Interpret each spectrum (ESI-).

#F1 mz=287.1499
strong, 50-100%: 59.0138 [C2H3O2-]. weak, 0-15%: 227.9739 / 203.9751 / 99.0460 [C5H7O2-] / 73.0295 [C3H5O2-] / 140.9226 / 146.0288 / 50.0166.
Result: Tentative composition C14H23O6-. The spectrum may be mixed. Elutes at 471 s. Energy setting: 30.

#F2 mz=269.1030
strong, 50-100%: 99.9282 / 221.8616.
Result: Tentative composition C13H17O6-. This scan alone may not settle the call. The spectrum may be mixed. Elutes at 471 s. Energy setting: 30.

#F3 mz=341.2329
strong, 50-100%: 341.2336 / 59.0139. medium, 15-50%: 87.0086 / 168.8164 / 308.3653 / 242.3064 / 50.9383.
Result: Tentative composition C19H33O5-. The spectrum may be mixed. Elutes at 472 s. Energy setting: 30.

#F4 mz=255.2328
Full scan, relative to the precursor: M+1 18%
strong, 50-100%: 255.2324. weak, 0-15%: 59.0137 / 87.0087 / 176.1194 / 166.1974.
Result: Tentative composition C16H31O2-. Elutes at 472 s. Energy setting: 30.

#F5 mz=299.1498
strong, 50-100%: 299.1498 [C15H23O6- precursor] / 59.0140 [C2H3O2-] / 87.0089 [C3H3O3-] / 113.0615 [C6H9O2-] / 217.0023. medium, 15-50%: 125.1307.
Result: Composition C15H23O6-; not identified further. This scan alone may not settle the call. The spectrum may be mixed. Elutes at 472 s. Energy setting: 30.

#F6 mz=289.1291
strong, 50-100%: 59.0138 [C2H3O2-]. medium, 15-50%: 289.1306 [C13H21O7- precursor]. weak, 0-15%: 60.0173 / 87.0089 [C3H3O3-] / 113.0616 [C6H9O2-] / 73.0294 [C3H5O2-] / 228.9751.
Result: Tentative composition C13H21O7-. The spectrum may be mixed. Elutes at 472 s. Energy setting: 30.

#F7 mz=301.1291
strong, 50-100%: 59.0139 [C2H3O2-]. medium, 15-50%: 87.0089 [C3H3O3-] / 301.1275 [C14H21O7- precursor] / 178.8214 / 80.0851.
Result: Composition C14H21O7-; not identified further. This scan alone may not settle the call. The spectrum may be mixed. Elutes at 472 s. Energy setting: 30.

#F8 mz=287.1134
strong, 50-100%: 59.0138 [C2H3O2-]. medium, 15-50%: 227.9741. weak, 0-15%: 203.9737 / 87.0088 [C3H3O3-] / 287.1136 [C13H19O7- precursor] / 223.9292.
Result: Tentative composition C13H19O7-. The spectrum may be mixed. Elutes at 473 s. Energy setting: 30.

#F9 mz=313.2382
strong, 50-100%: 59.0139 [C2H3O2-] / 313.2391 [C18H33O4- precursor]. medium, 15-50%: 91.0224 / 295.2294 / 255.1993 / 143.0716 [C7H11O3-] / 87.0090 [C3H3O3-].
Result: Tentative composition C18H33O4-. The spectrum may be mixed. Elutes at 473 s. Energy setting: 30.

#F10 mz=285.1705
strong, 50-100%: 59.0139 [C2H3O2-] / 285.1712 [C15H25O5- precursor]. medium, 15-50%: 57.9974 / 70.9345.
Result: Tentative composition C15H25O5-. The spectrum may be mixed. Elutes at 473 s. Energy setting: 30.

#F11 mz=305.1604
strong, 50-100%: 59.0137 [C2H3O2-]. medium, 15-50%: 113.0605 [C6H9O2-] / 95.0501 [C6H7O-] / 102.0628 / 59.0102.
Result: Composition C14H25O7-; not identified further. This scan alone may not settle the call. The spectrum may be mixed. Elutes at 473 s. Energy setting: 30.

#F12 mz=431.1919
strong, 50-100%: 59.0140 [C2H3O2-]. medium, 15-50%: 87.0085 [C3H3O3-] / 97.0660 [C6H9O-] / 166.1590 / 70.0908.
Result: Tentative composition C20H31O10-. The spectrum may be mixed. Elutes at 473 s. Energy setting: 30.

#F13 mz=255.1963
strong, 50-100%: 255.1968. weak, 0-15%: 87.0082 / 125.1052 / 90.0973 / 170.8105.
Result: Composition C15H27O3-; not identified further. The spectrum may be mixed. Elutes at 474 s. Energy setting: 30.

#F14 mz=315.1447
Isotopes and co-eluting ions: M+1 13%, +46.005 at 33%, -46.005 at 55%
strong, 50-100%: 59.0138 [C2H3O2-]. medium, 15-50%: 315.1434 [C15H23O7- precursor] / 87.0088 [C3H3O3-]. weak, 0-15%: 236.9457 / 73.0297 [C3H5O2-] / 250.1409.
Result: Tentative composition C15H23O7-. Elutes at 474 s. Energy setting: 30.

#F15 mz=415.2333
strong, 50-100%: 59.0138 [C2H3O2-]. medium, 15-50%: 87.0087 [C3H3O3-] / 415.2354 [C21H35O8- precursor] / 143.0723 [C7H11O3-]. weak, 0-15%: 381.1708 / 372.2359 / 78.9754.
Result: Tentative composition C21H35O8-. This scan alone may not settle the call. The spectrum may be mixed. Elutes at 474 s. Energy setting: 30.

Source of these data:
Sample origin: Caenorhabditis elegans
MS platform: Thermo Orbitrap ID-X Tribrid
Sample metadata: method: negative mode lipidomics, C18; time: day 1 adult; genotype: wild type; medium: NGM plates with OP50, 51 mM NaCl; material: whole worms (day 1 adults); chromatography: Reversed phase; Thermo Accucore Vanquish C18+ UHPLC (100 x 2.1mm, 1.5um)
Data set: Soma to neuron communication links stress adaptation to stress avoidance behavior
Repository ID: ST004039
